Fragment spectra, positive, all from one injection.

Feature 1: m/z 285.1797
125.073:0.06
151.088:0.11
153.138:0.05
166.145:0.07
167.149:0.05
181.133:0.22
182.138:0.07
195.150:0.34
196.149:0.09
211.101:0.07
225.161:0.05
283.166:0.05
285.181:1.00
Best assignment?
Neutral losses: C5H8O4 to 153.138. Low-mass fragments fit 153.138 C9H17N2+. No formula scored well. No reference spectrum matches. It comes off at 2.6 min.

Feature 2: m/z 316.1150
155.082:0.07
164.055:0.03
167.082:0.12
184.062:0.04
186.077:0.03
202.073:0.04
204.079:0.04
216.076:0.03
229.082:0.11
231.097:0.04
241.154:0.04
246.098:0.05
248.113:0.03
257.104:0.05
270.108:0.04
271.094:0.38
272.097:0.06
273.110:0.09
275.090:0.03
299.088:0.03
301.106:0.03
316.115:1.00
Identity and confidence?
Neutral losses: HNCO to 273.110, CH3NO to 271.094, CH2O2 to 270.108. Ranked ion formulas (unconfirmed): C12H18N3O7+ (score 0.60, explains 75%); C13H22N3O2S2+ (score 0.38, explains 83%). Top candidate: [M+H]+ of C12H17N3O7. Assuming C12H18N3O7+: fragments: 299.088 C12H15N2O7+, 273.110 C11H17N2O6+, 271.094 C11H15N2O6+, 270.108 C11H16N3O5+, 248.113 C10H18NO6+, 246.098 C10H16NO6+, 231.097 C9H15N2O5+, 229.082 C9H13N2O5+, 216.076 C11H10N3O2+, 186.077 C8H12NO4+, 167.082 C8H11N2O2+, 164.055 C5H10NO5+, 155.082 C7H11N2O2+. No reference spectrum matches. It comes off at 0.4 min.

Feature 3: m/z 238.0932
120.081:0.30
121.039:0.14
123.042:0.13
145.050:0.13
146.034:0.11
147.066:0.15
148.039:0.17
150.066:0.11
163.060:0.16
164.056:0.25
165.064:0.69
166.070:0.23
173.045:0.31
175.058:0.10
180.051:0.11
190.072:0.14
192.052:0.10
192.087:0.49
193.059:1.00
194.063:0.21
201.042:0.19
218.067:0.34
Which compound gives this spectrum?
[M+H]+ of C9H11N5O3; a weak lead is Sepiapterin, CC(O)C(=O)C1=Nc2c([nH]c(N)nc2=O)NC1 or something close to it. Confidence 0.58. It comes off at 0.7 min.
Peak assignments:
  121.039 C6H5N2O+
  123.042 C5H5N3O+•
  145.050 C7H5N4+ (loss of C2H7NO3)
  146.034 C7H4N3O+ (loss of C2H8N2O2)
  150.066 C7H8N3O+ (loss of C2H4N2O2)
  164.056 C6H6N5O+ (loss of C3H6O2)
  165.064 C6H7N5O+•
  173.045 C8H5N4O+ (loss of CH7NO2)
  180.051 C6H6N5O2+ (loss of C3H6O)
  190.072 C8H8N5O+ (loss of CH4O2)
  192.052 C7H6N5O2+ (loss of C2H6O)
  192.087 C8H10N5O+ (loss of CH2O2)
  193.059 C7H7N5O2+•
Candidates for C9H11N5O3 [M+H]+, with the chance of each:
  45% Sepiapterin, CC(O)C(=O)C1=Nc2c([nH]c(N)nc2=O)NC1
  55% not listed

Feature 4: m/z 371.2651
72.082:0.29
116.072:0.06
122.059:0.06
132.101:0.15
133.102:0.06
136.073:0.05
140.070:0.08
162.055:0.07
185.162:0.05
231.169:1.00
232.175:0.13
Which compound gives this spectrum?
Low-mass fragments fit 116.072 C5H10NO2+, 72.082 C4H10N+. Ranked ion formulas (unconfirmed): C18H35N4O4+ (score 0.31, explains 85%). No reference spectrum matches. It comes off at 1.2 min.

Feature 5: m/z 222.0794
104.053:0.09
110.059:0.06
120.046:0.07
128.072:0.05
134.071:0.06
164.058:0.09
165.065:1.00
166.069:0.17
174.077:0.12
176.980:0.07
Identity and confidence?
The ion is C8H16NO4S+. A better scan would help confirm this. Much of the strong signal is not assigned to this ion. It comes off at 1.4 min.

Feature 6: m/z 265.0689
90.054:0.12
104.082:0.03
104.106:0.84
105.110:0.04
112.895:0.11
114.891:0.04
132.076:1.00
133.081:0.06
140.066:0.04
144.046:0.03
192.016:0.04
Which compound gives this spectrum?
Low-mass fragments fit 104.106 C5H14NO+, 90.054 C3H8NO2+. Often a marker: 104.106 (choline); isomers are possible. No formula scored well. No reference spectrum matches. It comes off at 0.3 min.

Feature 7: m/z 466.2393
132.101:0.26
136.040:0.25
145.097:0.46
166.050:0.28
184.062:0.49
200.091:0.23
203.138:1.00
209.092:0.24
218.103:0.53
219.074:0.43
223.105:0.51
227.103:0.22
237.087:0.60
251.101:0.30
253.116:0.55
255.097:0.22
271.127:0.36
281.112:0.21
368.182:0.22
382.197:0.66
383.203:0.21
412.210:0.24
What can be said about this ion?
Low-mass fragments fit 145.097 C6H13N2O2+. No formula scored well. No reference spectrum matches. It comes off at 1.2 min.

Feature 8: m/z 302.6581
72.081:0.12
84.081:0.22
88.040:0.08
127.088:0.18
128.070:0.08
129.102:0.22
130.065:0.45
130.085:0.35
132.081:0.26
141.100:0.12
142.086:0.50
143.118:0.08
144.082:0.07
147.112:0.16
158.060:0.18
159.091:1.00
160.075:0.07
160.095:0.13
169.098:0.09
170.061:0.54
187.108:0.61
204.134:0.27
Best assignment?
Low-mass fragments fit 88.040 C3H6NO2+, 84.081 C5H10N+, 72.081 C4H10N+. Often a marker: 84.081 (lysine or pipecolate immonium); isomers are possible. No formula scored well. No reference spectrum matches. It comes off at 2.7 min.

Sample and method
Source given for the study: food metagenome
Acquired on: maXis
Material: Trout_raw
Method: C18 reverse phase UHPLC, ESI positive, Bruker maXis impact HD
Setting: solid material, frozen
Extract: ethanol-water (19:1)
Data set: GFOP - Food - Beverage - Data set 1
